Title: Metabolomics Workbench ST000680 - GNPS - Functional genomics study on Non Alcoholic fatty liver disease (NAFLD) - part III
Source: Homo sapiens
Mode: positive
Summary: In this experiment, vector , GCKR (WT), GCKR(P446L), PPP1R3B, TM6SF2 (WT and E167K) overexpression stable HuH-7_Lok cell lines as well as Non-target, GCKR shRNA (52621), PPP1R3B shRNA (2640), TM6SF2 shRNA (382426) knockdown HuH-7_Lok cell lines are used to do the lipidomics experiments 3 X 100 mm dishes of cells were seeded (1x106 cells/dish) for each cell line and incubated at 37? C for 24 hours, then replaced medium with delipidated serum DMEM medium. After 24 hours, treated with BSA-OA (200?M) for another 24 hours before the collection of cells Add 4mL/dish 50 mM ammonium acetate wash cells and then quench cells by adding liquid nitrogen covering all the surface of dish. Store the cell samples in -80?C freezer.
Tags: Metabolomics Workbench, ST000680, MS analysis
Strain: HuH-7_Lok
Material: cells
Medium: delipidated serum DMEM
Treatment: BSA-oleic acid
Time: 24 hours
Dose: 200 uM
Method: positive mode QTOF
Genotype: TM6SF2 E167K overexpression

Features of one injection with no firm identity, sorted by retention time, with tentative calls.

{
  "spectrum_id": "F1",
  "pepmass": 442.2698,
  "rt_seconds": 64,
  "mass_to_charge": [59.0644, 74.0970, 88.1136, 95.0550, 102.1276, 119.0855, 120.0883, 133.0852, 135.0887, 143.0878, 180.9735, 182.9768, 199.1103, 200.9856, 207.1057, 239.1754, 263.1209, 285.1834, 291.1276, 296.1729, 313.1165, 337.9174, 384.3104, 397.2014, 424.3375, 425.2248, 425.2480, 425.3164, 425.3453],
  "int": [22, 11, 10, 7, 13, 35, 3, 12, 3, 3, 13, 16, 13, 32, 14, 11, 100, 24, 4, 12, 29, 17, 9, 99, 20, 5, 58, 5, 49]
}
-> Fragments with one fitting formula: 119.0855 C9H11+, 102.1276 C6H16N+, 74.0970 C4H12N+.

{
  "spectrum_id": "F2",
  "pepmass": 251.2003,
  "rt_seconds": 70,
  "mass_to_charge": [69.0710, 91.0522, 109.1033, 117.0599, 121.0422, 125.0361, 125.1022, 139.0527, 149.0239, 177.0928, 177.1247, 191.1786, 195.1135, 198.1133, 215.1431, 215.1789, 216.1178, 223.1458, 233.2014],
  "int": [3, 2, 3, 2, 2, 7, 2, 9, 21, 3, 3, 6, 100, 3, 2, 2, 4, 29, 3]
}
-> Tentative composition C16H27O2+. Much of the strong signal is not assigned to this ion.

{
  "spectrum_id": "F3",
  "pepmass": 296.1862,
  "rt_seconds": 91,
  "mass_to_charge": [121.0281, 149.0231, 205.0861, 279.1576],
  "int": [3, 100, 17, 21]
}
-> [M+NH4]+ of C16H22O4; probably Dibutyl phthalate, CCCCOC(=O)c1ccccc1C(=O)OCCCC or a near isomer. (p = 0.90).
Peak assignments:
- 279.1576 C16H23O4+
- 149.0231 C8H5O3+
Candidates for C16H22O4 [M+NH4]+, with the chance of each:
- Dibutyl phthalate, CCCCOC(=O)c1ccccc1C(=O)OCCCC (0.45)
- Diisobutyl phthalate, CC(C)COC(=O)c1ccccc1C(=O)OCC(C)C (0.03)
- none of these (0.52)

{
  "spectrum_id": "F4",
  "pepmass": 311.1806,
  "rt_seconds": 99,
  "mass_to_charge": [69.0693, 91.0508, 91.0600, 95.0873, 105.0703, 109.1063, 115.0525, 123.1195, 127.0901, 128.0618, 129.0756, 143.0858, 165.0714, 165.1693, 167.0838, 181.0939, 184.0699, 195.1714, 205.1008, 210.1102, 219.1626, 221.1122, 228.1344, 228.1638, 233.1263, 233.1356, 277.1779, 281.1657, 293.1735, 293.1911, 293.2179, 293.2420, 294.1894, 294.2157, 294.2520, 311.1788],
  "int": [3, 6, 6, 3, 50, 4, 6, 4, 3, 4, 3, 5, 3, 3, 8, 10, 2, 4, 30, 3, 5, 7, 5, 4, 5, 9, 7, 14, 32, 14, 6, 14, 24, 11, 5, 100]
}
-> Fragments with one fitting formula: 105.0703 C8H9+, 69.0693 C5H9+.

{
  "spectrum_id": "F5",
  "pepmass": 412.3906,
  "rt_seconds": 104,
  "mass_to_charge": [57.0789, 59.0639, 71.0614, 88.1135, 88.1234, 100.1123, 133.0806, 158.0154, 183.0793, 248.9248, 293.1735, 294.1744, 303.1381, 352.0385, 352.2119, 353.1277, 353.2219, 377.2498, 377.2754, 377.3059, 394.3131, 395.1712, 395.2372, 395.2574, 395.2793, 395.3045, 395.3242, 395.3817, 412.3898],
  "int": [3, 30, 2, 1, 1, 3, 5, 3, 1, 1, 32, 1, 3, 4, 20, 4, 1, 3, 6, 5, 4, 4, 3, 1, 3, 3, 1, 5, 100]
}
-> Fragments with one fitting formula: 100.1123 C6H14N+, 71.0614 C3H7N2+.

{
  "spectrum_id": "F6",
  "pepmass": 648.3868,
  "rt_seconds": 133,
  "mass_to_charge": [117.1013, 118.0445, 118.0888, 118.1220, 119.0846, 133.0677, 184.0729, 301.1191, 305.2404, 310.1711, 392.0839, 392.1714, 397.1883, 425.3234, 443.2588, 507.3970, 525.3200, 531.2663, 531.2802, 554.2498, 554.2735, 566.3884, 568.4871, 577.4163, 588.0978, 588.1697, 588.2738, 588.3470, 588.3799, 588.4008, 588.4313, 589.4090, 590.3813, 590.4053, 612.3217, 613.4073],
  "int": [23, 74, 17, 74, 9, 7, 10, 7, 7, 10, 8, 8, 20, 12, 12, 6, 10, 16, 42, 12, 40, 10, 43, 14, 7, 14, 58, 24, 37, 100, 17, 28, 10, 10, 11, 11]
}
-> Fragments with one fitting formula: 118.1220 C6H16NO+, 117.1013 C5H13N2O+.

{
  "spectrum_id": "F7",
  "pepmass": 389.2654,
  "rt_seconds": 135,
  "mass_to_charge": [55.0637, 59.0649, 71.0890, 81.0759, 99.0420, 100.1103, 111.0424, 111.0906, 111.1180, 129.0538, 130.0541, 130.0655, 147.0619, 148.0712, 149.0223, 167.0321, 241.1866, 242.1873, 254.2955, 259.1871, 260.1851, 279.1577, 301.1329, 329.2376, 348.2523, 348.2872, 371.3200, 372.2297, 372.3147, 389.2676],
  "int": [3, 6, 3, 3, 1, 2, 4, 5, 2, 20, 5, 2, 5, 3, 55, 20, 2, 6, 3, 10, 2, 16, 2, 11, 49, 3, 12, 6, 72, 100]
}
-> Tentative composition C24H37O4+. A better scan would help confirm this.

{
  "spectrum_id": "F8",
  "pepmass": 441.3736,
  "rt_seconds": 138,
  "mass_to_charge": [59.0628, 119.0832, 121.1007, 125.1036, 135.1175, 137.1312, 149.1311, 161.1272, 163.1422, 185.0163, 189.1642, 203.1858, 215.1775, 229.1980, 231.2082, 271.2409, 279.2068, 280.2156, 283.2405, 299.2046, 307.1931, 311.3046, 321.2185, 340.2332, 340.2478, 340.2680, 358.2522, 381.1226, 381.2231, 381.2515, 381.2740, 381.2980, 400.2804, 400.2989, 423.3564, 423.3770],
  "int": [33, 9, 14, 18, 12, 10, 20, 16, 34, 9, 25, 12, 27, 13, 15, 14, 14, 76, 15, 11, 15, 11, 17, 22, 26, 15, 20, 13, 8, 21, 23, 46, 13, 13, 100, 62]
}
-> Fragments with one fitting formula: 135.1175 C10H15+, 121.1007 C9H13+.
